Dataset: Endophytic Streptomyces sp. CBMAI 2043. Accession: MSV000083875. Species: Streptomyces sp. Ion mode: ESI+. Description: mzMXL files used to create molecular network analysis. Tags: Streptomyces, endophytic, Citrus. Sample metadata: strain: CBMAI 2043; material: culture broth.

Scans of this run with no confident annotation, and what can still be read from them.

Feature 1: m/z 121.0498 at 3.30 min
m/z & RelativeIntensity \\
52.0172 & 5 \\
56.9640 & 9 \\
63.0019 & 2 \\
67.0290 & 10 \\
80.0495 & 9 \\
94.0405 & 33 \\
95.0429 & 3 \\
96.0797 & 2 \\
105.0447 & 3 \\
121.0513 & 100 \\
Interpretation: [M+H]+ of C5H4N4; best candidate, uncertain: Purine, c1ncc2nc[nH]c2n1. A better scan would help confirm this. Estimated probability 0.67.
Peak assignments: 121.0513 C5H5N4+ precursor; 94.0405 C4H4N3+; 67.0290 C3H3N2+
Ranked candidates for C5H4N4 [M+H]+: Purine, c1ncc2nc[nH]c2n1, p=0.67; not listed, p=0.33

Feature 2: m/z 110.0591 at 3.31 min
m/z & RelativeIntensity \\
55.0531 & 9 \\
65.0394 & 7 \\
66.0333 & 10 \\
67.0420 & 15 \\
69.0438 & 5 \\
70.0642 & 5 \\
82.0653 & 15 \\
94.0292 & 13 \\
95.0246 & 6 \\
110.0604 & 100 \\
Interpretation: Ion C6H8NO+, likely [M+H]+ of C6H7NO; structure open. Estimated probability 0.88.
Peak assignments: 110.0604 C6H8NO+ precursor; 94.0292 C5H4NO+; 82.0653 C5H8N+; 66.0333 C4H4N+; 65.0394 C5H5+
Ranked candidates for C6H7NO [M+H]+: 6-Methyl-3-hydroxypyridine, Cc1ccc(O)cn1, p=0.16; 3-Hydroxy-2-methylpyridine, Cc1ncccc1O, p=0.07; 1-Methyl-2-pyridone, Cn1ccccc1=O, p=0.07; not listed, p=0.70

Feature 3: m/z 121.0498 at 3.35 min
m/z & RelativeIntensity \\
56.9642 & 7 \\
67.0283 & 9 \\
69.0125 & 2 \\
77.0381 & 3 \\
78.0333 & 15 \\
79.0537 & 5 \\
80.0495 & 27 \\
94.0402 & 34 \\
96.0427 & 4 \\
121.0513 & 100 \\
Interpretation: Likely Purine, c1ncc2nc[nH]c2n1 (C5H4N4, [M+H]+).

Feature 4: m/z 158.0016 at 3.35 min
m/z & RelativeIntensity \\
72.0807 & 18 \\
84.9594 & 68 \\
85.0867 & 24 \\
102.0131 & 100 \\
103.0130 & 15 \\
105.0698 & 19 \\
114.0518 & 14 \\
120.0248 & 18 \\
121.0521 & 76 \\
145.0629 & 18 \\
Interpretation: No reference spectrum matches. Formula: undetermined.

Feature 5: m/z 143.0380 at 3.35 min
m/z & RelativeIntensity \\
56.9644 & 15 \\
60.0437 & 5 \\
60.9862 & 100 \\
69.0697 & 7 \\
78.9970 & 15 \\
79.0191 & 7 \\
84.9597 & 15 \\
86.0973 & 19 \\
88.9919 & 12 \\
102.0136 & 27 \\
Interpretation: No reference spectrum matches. Formula: undetermined. By mass alone: 69.0697 C5H9+.

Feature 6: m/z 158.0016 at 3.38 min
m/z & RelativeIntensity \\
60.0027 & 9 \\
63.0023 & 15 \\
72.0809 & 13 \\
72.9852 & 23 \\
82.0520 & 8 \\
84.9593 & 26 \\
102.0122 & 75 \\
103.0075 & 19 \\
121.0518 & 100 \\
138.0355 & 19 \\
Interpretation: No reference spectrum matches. Formula: undetermined.

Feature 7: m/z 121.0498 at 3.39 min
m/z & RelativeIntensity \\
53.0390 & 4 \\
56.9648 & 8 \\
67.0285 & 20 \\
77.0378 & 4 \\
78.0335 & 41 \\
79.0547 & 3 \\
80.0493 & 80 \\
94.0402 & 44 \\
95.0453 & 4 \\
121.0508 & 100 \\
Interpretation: Ion formula C5H5N4+; adduct and structure open.

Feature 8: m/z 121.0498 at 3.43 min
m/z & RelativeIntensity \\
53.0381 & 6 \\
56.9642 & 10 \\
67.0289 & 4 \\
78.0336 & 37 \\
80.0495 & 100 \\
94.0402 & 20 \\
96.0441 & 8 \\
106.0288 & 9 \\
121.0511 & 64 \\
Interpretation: Ion formula C5H5N4+; adduct and structure open.

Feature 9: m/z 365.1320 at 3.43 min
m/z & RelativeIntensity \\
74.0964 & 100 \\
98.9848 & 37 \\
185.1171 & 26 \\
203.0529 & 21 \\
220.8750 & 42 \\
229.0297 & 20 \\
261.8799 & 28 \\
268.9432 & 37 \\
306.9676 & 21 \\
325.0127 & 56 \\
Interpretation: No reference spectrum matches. Formula: undetermined. By mass alone: 74.0964 C4H12N+.

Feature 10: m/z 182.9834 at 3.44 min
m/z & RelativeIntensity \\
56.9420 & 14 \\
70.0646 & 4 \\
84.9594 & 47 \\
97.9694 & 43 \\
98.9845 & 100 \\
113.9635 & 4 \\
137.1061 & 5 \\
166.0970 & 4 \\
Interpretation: Reads as inorganic or metal-containing ion. Estimated probability 0.80.

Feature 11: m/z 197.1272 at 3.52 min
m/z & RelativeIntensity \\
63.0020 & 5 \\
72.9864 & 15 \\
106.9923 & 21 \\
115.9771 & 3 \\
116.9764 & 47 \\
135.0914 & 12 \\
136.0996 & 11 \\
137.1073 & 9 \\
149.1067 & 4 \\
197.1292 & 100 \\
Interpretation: Ion formula probably C10H17N2O2+.

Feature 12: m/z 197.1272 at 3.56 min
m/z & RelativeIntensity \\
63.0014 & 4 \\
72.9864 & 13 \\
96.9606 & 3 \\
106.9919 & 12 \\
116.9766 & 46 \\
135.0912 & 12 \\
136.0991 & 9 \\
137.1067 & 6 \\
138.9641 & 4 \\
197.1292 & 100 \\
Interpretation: Ion formula probably C10H17N2O2+.

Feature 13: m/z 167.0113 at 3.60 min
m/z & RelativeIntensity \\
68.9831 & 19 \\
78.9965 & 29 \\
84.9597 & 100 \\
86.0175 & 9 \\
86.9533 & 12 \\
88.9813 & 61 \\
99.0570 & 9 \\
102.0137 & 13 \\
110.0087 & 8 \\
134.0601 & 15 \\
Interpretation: Reads as inorganic or metal-containing ion. Estimated probability 0.80.

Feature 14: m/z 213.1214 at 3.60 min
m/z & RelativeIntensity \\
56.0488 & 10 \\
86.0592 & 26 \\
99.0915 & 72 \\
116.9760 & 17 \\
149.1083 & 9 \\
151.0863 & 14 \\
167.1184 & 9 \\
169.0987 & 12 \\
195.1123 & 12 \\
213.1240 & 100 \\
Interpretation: Ion C10H17N2O3+, likely [M+H]+ of C10H16N2O3; structure open. Estimated probability 0.78.
Peak assignments: 213.1240 C10H17N2O3+ precursor; 195.1123 C10H15N2O2+; 167.1184 C9H15N2O+; 151.0863 C8H11N2O+; 149.1083 C9H13N2+; 99.0915 C5H11N2+; 86.0592 C4H8NO+; 56.0488 C3H6N+

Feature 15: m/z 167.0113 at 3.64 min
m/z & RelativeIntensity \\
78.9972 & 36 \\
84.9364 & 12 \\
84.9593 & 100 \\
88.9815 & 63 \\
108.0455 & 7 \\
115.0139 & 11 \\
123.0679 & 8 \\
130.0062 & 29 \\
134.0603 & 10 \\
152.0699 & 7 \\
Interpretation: Reads as inorganic or metal-containing ion. Estimated probability 0.80.
